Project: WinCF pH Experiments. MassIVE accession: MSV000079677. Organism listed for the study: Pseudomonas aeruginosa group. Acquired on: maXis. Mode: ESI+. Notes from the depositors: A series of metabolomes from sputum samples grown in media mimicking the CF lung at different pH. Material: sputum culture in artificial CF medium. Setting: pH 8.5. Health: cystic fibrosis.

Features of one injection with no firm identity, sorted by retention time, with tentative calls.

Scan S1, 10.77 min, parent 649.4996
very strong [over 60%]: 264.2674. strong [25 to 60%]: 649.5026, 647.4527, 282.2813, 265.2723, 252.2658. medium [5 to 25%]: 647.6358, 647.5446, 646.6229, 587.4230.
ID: Unassigned.

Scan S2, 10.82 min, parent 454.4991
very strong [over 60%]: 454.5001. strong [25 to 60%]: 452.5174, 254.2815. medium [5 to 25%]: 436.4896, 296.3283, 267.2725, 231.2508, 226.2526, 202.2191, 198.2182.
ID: Best ion formula, uncertain: C30H64NO+.

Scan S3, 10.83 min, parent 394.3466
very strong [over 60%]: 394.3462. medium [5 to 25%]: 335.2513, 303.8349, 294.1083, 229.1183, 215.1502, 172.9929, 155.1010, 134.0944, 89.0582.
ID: The ion is C28H44N+. A better scan would help confirm this. Much of the strong signal is not assigned to this ion.

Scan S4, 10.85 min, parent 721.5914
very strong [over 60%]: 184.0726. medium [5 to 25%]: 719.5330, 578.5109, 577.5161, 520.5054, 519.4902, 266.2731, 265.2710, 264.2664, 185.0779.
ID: Best ion formula, uncertain: C40H83NO7P+. The selected precursor is its M+1 isotope peak.

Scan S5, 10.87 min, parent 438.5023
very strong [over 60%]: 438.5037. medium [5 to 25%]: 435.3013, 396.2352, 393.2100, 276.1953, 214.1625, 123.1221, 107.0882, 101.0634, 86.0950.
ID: Best ion formula, uncertain: C30H64N+. A better scan would help confirm this. Much of the strong signal is not assigned to this ion.

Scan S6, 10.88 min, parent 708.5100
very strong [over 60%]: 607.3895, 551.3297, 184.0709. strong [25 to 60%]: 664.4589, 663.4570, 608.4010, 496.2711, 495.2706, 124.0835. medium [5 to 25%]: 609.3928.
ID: Unassigned.

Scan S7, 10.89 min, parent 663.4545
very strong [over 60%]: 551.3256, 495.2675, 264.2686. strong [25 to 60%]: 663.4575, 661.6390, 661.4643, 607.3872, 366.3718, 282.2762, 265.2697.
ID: Best ion formula, uncertain: C42H64O4P+. Much of the strong signal is not assigned to this ion.

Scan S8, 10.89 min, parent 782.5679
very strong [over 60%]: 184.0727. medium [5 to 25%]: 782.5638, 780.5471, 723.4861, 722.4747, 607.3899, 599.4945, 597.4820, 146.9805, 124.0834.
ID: Ion C44H81NO8P+, likely [M+H]+ of C44H80NO8P; structure open. Class: Glycerophospholipids.
Assigned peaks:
m/z 597.4820 C32H70O7P+
m/z 782.5638 C44H81NO8P+ (precursor)

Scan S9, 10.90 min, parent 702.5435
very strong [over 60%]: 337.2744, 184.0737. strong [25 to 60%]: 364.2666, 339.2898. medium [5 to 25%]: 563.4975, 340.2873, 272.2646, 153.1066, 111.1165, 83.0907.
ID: Best ion formula, uncertain: C39H77NO7P+. Class: Glycerophospholipids.
Assigned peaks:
m/z 111.1165 C8H15+
m/z 337.2744 C21H37O3+
m/z 339.2898 C21H39O3+

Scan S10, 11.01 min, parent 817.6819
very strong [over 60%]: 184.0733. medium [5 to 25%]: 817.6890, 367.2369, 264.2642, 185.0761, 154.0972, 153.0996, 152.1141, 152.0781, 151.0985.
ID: A weak lead: PC O-38:2, C46H90NO7P, [M+NH4]+.

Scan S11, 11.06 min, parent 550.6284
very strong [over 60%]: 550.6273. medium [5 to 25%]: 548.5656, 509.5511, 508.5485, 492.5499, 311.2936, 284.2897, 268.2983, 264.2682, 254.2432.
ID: Best ion formula, uncertain: C38H80N+.

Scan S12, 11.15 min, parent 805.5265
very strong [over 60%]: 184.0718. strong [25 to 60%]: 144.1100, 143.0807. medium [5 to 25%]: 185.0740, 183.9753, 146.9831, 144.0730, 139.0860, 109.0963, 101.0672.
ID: Fragments with one fitting formula: 143.0807 C6H11N2O2+.

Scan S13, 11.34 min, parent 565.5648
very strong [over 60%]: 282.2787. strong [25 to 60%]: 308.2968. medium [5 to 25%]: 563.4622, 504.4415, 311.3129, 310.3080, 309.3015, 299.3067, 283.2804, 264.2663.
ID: Best ion formula, uncertain: C36H73N2O2+. A better scan would help confirm this.
Assigned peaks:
m/z 282.2787 C18H36NO+
m/z 299.3067 C18H39N2O+
m/z 310.3080 C20H40NO+
Possible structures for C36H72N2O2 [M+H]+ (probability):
N-[2-(hexadecanoylamino)ethyl]octadecanamide, CCCCCCCCCCCCCCCCCC(=O)NCCNC(=O)CCCCCCCCCCCCCCC, p=11%
none of these, p=89%

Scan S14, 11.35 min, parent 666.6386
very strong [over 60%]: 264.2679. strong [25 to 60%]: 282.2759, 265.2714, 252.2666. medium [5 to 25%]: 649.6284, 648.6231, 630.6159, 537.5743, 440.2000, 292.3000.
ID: Probably Cer 42:1;O3, C42H83NO4, as [M+H]+.
Assigned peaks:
m/z 252.2666 C17H34N+
m/z 264.2679 C18H34N+
m/z 292.3000 C20H38N+
m/z 630.6159 C42H80NO2+ (loss of 2 H2O)

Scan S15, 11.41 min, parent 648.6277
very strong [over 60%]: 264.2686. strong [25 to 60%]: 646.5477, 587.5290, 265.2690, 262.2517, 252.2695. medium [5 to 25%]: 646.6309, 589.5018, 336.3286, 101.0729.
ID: Probably Cer 42:1;O3, C42H83NO4, as [M+H-H2O]+. Much of the strong signal is not assigned to this ion.

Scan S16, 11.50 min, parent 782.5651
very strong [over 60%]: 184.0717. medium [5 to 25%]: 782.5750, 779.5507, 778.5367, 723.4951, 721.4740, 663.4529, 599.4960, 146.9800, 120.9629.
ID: Best ion formula, uncertain: C42H82NNaO8P+. Class: Glycerophospholipids.
Assigned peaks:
m/z 723.4951 C39H73NaO8P+ (loss of C3H9N)
m/z 782.5750 C42H82NNaO8P+ (precursor)

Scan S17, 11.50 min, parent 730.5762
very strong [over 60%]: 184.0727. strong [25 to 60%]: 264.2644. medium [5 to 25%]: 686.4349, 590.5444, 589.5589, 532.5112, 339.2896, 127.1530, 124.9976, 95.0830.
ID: Best ion formula, uncertain: C41H81NO7P+. Class: Glycerophospholipids.
Assigned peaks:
m/z 339.2896 C21H39O3+
m/z 532.5112 C35H66NO2+

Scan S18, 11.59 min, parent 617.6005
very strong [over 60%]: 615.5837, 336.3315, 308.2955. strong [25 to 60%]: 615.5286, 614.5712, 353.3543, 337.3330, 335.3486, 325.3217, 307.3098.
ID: Not annotated.

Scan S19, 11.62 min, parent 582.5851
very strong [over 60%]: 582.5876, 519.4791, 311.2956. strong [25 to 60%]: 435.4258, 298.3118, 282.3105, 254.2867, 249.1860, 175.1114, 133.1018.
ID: Fragments with one fitting formula: 133.1018 C10H13+.

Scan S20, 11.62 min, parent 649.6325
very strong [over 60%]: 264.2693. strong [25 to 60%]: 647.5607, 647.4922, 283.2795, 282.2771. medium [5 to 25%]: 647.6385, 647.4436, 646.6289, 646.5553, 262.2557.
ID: Best ion formula, uncertain: C42H82NO3+. The selected precursor is its M+1 isotope peak.

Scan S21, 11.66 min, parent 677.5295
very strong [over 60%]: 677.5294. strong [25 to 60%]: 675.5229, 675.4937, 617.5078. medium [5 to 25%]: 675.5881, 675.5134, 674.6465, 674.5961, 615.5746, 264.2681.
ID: Precursor loses C2H4O2 to 617.5078.

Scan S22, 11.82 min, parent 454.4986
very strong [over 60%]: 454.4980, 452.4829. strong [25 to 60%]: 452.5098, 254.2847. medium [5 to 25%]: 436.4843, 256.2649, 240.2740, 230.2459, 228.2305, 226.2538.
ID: Best ion formula, uncertain: C30H64NO+.

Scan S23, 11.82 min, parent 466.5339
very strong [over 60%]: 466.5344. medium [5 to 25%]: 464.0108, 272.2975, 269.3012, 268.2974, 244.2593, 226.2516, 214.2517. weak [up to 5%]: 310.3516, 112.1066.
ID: Best ion formula, uncertain: C32H68N+.

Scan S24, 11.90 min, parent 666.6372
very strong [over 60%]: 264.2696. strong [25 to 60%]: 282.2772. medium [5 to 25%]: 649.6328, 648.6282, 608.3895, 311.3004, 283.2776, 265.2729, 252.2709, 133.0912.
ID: Ion C42H84NO4+, likely [M+H]+ of C42H83NO4; structure open. Class: Sphingolipids.
Assigned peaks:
m/z 264.2696 C18H34N+
m/z 282.2772 C18H36NO+
m/z 648.6282 C42H82NO3+ (loss of H2O)

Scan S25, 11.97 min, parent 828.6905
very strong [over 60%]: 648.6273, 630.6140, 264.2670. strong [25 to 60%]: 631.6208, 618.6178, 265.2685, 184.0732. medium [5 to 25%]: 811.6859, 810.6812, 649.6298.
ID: Precursor loses H2O to 810.6812, C6H12O6 to 648.6273. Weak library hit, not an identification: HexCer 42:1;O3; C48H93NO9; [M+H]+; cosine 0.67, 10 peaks.

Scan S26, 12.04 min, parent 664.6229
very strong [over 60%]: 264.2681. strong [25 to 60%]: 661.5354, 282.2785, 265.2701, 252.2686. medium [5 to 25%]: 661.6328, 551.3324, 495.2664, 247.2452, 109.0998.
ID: Ion C42H82NO4+, likely [M+H]+ of C42H81NO4; structure open.

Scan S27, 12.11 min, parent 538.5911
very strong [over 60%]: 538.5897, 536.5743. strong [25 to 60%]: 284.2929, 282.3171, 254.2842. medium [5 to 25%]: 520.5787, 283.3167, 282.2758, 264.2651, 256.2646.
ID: Best ion formula, uncertain: C36H76NO+.

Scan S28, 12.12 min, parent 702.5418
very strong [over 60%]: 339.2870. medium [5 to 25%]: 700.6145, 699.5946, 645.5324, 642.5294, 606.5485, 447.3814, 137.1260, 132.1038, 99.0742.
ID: Best ion formula, uncertain: C39H77NO7P+.

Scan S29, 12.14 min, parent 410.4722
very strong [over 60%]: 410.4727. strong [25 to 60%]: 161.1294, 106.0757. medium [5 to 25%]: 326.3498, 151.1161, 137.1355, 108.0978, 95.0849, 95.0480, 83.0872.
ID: Best ion formula, uncertain: C28H60N+. Much of the strong signal is not assigned to this ion.

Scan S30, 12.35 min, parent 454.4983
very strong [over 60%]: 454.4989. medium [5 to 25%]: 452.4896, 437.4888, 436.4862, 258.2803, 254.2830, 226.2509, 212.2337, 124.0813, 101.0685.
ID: Best ion formula, uncertain: C30H64NO+.

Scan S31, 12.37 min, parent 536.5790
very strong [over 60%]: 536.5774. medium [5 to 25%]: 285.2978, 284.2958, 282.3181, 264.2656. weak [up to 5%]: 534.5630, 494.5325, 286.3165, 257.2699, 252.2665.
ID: Best ion formula, uncertain: C36H74NO+. A better scan would help confirm this.

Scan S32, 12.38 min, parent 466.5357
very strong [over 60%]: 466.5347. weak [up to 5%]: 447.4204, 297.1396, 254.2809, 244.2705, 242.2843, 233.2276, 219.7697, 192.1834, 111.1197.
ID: Best ion formula, uncertain: C32H68N+. A better scan would help confirm this.

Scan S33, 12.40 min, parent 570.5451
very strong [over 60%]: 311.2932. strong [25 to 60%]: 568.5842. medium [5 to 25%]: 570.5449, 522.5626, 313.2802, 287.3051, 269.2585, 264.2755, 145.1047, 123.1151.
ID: Best ion formula, uncertain: C35H72NO4+. A better scan would help confirm this. Much of the strong signal is not assigned to this ion.

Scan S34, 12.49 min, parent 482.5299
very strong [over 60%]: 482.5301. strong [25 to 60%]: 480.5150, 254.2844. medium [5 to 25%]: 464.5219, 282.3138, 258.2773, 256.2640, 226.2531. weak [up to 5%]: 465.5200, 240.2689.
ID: Ion C32H68NO+, likely [M+H]+ of C32H67NO; structure open. Class: Organonitrogen compounds.
Assigned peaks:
m/z 226.2531 C15H32N+
m/z 240.2689 C16H34N+
m/z 254.2844 C17H36N+
m/z 256.2640 C16H34NO+
m/z 258.2773 C16H36NO+
m/z 282.3138 C19H40N+
m/z 482.5301 C32H68NO+ (precursor)
Possible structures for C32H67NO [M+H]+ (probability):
N-hexadecylhexadecan-1-amine oxide, CCCCCCCCCCCCCCCC[NH+]([O-])CCCCCCCCCCCCCCCC, p=26%
CCCCCCCCCCCCCCCCCC[NH+]([O-])CCCCCCCCCCCCCC (in silico), p=3%
none of these, p=71%
